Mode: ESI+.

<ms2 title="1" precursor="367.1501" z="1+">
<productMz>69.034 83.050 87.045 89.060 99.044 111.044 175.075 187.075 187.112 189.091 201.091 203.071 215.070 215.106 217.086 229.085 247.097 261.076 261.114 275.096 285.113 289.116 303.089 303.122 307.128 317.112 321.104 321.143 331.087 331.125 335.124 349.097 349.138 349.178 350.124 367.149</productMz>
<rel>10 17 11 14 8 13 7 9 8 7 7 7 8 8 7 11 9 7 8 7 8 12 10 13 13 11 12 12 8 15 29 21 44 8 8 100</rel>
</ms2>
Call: Precursor loses NH3 to 350.124. By mass alone: 111.044 C6H7O2+, 99.044 C5H7O2+, 89.060 C4H9O2+, 87.045 C4H7O2+, 83.050 C5H7O+. RT 197 s.

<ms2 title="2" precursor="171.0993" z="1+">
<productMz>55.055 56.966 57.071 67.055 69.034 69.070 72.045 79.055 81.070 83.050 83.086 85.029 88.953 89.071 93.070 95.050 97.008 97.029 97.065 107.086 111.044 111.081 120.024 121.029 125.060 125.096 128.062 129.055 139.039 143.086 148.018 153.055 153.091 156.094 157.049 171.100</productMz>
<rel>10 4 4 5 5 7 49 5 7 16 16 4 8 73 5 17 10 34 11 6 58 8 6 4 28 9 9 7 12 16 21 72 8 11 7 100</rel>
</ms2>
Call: By mass alone: 125.060 C7H9O2+, 111.044 C6H7O2+, 97.065 C6H9O+, 97.029 C5H5O2+, 95.050 C6H7O+. RT 195 s.

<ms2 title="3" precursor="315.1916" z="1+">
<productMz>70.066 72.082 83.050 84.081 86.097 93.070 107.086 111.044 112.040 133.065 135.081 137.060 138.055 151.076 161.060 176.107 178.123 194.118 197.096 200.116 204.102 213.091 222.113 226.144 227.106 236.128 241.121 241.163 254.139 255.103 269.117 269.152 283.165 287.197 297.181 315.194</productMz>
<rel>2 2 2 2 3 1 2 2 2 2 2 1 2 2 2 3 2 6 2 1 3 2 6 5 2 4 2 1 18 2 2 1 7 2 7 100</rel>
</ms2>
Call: Ion formula probably C15H27N2O5+. This spectrum alone may not be enough to confirm it. RT 198 s.
Fragment ions: 70.066 C4H8N+ | 72.082 C4H10N+ | 83.050 C5H7O+ | 84.081 C5H10N+ | 86.097 C5H12N+ | 93.070 C7H9+ | 107.086 C8H11+ | 111.044 C6H7O2+ | 112.040 C5H6NO2+ | 133.065 C9H9O+ | 135.081 C9H11O+ | 137.060 C8H9O2+ | 138.055 C7H8NO2+ | 151.076 C9H11O2+ | 161.060 C10H9O2+ | 178.123 C11H16NO+ | 194.118 C11H16NO2+ | 197.096 C14H13O+ | 204.102 C12H14NO2+ | 222.113 C12H16NO3+ (C3H11NO2 lost) | 226.144 C12H20NO3+ (C3H7NO2 lost) | 236.128 C13H18NO3+ (C2H9NO2 lost) | 254.139 C13H20NO4+ (C2H7NO lost) | 287.197 C14H27N2O4+ (CO lost) | 297.181 C15H25N2O4+ (H2O lost) | 315.194 C15H27N2O5+ precursor

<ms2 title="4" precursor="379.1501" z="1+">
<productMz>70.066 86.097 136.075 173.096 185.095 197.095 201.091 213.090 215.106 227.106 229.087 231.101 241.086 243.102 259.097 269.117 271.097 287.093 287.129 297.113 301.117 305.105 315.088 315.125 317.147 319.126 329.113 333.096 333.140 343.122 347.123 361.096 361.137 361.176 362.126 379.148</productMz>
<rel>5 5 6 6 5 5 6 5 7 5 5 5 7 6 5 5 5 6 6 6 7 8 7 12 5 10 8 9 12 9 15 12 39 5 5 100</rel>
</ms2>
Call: Precursor loses NH3 to 362.126. By mass alone: 86.097 C5H12N+, 70.066 C4H8N+. RT 201 s.

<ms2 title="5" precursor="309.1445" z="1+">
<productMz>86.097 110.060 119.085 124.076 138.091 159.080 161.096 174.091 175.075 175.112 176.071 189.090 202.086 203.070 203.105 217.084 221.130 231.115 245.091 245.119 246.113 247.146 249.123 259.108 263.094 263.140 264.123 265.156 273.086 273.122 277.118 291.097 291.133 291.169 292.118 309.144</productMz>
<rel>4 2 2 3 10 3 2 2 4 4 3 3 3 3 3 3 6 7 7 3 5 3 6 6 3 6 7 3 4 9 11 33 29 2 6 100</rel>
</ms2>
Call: The ion is C15H21N2O5+. RT 200 s.

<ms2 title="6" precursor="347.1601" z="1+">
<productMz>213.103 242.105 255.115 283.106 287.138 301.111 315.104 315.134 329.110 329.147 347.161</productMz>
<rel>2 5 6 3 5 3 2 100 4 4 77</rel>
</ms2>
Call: The ion is C18H23N2O5+. RT 202 s.

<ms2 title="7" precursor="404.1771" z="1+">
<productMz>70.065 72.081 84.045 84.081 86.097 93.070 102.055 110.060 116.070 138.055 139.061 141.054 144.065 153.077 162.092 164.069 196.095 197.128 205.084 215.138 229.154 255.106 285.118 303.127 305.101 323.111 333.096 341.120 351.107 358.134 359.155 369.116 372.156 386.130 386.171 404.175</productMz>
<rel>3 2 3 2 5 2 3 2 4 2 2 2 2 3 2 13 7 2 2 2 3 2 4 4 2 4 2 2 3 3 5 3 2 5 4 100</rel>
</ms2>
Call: By mass alone: 153.077 C5H13O5+, 110.060 C6H8NO+, 102.055 C4H8NO2+, 93.070 C7H9+, 86.097 C5H12N+, 84.081 C5H10N+, 84.045 C4H6NO+, 72.081 C4H10N+, 70.065 C4H8N+. RT 190 s.

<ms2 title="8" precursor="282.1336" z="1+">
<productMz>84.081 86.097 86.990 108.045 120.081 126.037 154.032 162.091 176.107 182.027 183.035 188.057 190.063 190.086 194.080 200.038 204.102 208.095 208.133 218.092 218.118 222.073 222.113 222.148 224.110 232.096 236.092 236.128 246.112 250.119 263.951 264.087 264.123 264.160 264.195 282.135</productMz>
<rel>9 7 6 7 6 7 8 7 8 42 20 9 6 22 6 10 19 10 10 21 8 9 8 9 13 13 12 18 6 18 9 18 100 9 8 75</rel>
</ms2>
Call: C14H20NO5+; most likely C14H19NO5 as [M+H]+. No structure assigned. This scan alone may not settle the call. RT 201 s.
Fragment ions: 84.081 C5H10N+ | 86.097 C5H12N+ | 108.045 C6H6NO+ | 120.081 C8H10N+ | 162.091 C10H12NO+ | 176.107 C11H14NO+ | 190.086 C11H12NO2+ (C3H8O3 lost) | 204.102 C12H14NO2+ (C2H6O3 lost) | 208.133 C12H18NO2+ (C2H2O3 lost) | 218.118 C13H16NO2+ (CH2O2 + H2O lost) | 222.113 C12H16NO3+ (C2H4O2 lost) | 236.092 C12H14NO4+ (C2H6O lost) | 236.128 C13H18NO3+ (CH2O2 lost) | 264.123 C14H18NO4+ (H2O lost) | 282.135 C14H20NO5+ precursor

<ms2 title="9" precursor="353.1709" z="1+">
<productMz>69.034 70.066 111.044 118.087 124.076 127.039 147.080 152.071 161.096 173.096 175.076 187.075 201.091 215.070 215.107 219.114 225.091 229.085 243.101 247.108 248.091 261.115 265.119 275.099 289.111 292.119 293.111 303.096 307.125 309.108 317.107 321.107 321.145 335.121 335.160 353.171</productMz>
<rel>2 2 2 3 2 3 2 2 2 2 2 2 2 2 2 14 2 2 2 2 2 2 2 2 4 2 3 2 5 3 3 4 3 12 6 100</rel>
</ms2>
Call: Precursor loses CH4O to 321.145. By mass alone: 161.096 C11H13O+, 152.071 C8H10NO2+, 147.080 C10H11O+, 127.039 C6H7O3+, 124.076 C7H10NO+, 118.087 C5H12NO2+, 111.044 C6H7O2+, 70.066 C4H8N+. RT 195 s.

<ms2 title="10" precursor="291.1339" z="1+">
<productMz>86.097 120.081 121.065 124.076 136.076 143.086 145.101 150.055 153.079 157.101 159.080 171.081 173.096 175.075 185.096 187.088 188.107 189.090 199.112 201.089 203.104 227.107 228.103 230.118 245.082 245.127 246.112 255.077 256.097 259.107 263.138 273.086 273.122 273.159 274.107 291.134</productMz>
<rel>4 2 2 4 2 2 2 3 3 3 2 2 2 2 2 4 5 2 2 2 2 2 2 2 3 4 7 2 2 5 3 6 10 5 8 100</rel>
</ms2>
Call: The ion is C15H19N2O4+. RT 202 s.
Fragment ions: 86.097 C5H12N+ | 120.081 C8H10N+ | 121.065 C8H9O+ | 124.076 C7H10NO+ | 136.076 C8H10NO+ | 143.086 C11H11+ | 145.101 C11H13+ | 150.055 C8H8NO2+ | 153.079 C8H11NO2+• | 157.101 C12H13+ | 159.080 C11H11O+ | 171.081 C12H11O+ | 173.096 C12H13O+ | 185.096 C13H13O+ | 187.088 C11H11N2O+ | 188.107 C12H14NO+ | 199.112 C14H15O+ (CH4N2O3 lost) | 228.103 C14H14NO2+ (CH5NO2 lost) | 230.118 C14H16NO2+ (CH3NO2 lost) | 245.082 C14H13O4+ (CH6N2 lost) | 246.112 C14H16NO3+ (CH3NO lost) | 256.097 C15H14NO3+ (H2O + NH3 lost) | 291.134 C15H19N2O4+ precursor

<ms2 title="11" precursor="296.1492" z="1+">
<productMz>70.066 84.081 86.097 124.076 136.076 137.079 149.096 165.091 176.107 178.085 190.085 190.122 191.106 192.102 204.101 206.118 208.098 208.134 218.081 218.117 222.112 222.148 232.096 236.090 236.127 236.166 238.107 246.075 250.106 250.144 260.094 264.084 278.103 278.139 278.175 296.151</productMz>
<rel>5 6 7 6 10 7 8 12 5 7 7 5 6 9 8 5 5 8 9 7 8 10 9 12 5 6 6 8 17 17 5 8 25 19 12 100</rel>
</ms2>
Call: The ion is C15H22NO5+. This scan alone may not settle the call. RT 202 s.
Fragment ions: 70.066 C4H8N+ | 84.081 C5H10N+ | 86.097 C5H12N+ | 124.076 C7H10NO+ | 136.076 C8H10NO+ | 149.096 C10H13O+ | 165.091 C10H13O2+ | 176.107 C11H14NO+ | 192.102 C11H14NO2+ | 206.118 C12H16NO2+ (C3H6O3 lost) | 208.098 C11H14NO3+ (C4H8O2 lost) | 208.134 C12H18NO2+ (C3H4O3 lost) | 238.107 C12H16NO4+ (C3H6O lost) | 250.144 C14H20NO3+ (CH2O2 lost) | 278.139 C15H20NO4+ (H2O lost) | 296.151 C15H22NO5+ precursor

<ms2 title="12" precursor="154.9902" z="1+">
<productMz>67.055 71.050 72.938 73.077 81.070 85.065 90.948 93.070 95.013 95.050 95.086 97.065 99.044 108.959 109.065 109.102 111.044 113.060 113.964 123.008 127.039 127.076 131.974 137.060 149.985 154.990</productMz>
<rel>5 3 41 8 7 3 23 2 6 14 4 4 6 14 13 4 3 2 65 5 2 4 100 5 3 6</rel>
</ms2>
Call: Reads as inorganic or metal-containing ion. RT 191 s.

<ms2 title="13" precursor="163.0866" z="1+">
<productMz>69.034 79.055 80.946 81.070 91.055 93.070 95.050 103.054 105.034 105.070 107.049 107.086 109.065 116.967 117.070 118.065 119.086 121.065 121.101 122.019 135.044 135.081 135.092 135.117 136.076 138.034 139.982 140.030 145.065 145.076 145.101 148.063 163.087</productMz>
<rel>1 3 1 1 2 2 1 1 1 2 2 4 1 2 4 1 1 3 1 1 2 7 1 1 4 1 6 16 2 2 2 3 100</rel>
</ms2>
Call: Ion formula probably C9H11N2O+. RT 194 s.

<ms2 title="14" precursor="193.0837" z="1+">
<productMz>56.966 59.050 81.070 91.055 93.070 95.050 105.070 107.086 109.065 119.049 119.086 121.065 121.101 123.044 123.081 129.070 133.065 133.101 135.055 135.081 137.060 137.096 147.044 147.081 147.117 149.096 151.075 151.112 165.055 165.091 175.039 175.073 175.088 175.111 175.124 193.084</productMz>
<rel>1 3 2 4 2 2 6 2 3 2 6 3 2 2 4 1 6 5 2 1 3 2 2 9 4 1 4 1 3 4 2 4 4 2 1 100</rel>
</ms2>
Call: C9H14NaO3+; most likely C9H14O3 as [M+Na]+. No structure assigned. RT 192 s.
Fragment ions: 59.050 C3H7O+ | 81.070 C6H9+ | 91.055 C7H7+ | 93.070 C7H9+ | 95.050 C6H7O+ (C3H7NaO2 lost) | 105.070 C8H9+ (CH5NaO3 lost) | 107.086 C8H11+ (CH3NaO3 lost) | 109.065 C7H9O+ (C2H5NaO2 lost) | 119.049 C8H7O+ (CH7NaO2 lost) | 119.086 C9H11+ (H3NaO3 lost) | 121.065 C8H9O+ (CH5NaO2 lost) | 123.044 C7H7O2+ (C2H7NaO lost) | 123.081 C8H11O+ (CH3NaO2 lost) | 133.065 C9H9O+ (H5NaO2 lost) | 135.081 C9H11O+ (H3NaO2 lost) | 137.060 C8H9O2+ (CH5NaO lost) | 151.075 C9H11O2+ (H3NaO lost) | 175.073 C9H12NaO2+ (H2O lost) | 193.084 C9H14NaO3+ precursor

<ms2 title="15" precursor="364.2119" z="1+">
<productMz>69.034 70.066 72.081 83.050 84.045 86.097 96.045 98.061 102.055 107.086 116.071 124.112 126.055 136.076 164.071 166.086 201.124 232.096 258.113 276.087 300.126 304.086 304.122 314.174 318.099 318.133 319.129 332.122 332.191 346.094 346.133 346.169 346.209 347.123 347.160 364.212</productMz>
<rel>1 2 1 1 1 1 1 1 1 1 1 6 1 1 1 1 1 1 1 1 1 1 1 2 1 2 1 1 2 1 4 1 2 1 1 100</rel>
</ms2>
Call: Ion formula probably C20H30NO5+. RT 199 s.

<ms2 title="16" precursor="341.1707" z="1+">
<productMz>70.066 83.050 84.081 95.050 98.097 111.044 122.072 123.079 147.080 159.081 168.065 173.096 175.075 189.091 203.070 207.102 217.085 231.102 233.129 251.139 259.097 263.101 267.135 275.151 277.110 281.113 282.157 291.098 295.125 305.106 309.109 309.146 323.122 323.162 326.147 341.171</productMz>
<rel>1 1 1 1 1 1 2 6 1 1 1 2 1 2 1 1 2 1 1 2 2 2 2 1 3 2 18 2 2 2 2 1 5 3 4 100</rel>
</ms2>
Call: Ion formula probably C16H25N2O6+. Another ion of the same compound would help confirm this. RT 198 s.
Fragment ions: 70.066 C4H8N+ | 83.050 C5H7O+ | 84.081 C5H10N+ | 95.050 C6H7O+ | 98.097 C6H12N+ | 111.044 C6H7O2+ | 147.080 C10H11O+ | 159.081 C11H11O+ | 168.065 C8H10NO3+ | 173.096 C12H13O+ | 175.075 C11H11O2+ | 189.091 C12H13O2+ | 207.102 C12H15O3+ | 231.102 C14H15O3+ | 233.129 C13H17N2O2+ | 251.139 C13H19N2O3+ (C3H6O3 lost) | 259.097 C15H15O4+ (CH10N2O2 lost) | 267.135 C13H19N2O4+ (C3H6O2 lost) | 275.151 C13H23O6+ (C3H2N2 lost) | 281.113 C13H17N2O5+ (C3H8O lost) | 282.157 C14H22N2O4+• | 309.146 C15H21N2O5+ (CH4O lost) | 323.162 C16H23N2O5+ (H2O lost) | 326.147 C15H22N2O6+• | 341.171 C16H25N2O6+ precursor

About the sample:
Source given for the study: dissolved organic matter
Instrument: Q Exactive Plus
Study design: An interlaboratory study of dissolved organic matter (DOM) analysed by LC-MS/MS. Sample types appear to include a DOM extract (A), dilutions or mixtures with M (A5M, A15M, A45M), M alone, and a solid-phase extraction blank. Triplicate injections per sample.
Preparation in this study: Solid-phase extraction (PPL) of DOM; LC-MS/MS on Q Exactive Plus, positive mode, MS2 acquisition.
Material: dissolved organic matter, PPL extract
Dataset: NIOZ data for DOM interlaboratory study
MassIVE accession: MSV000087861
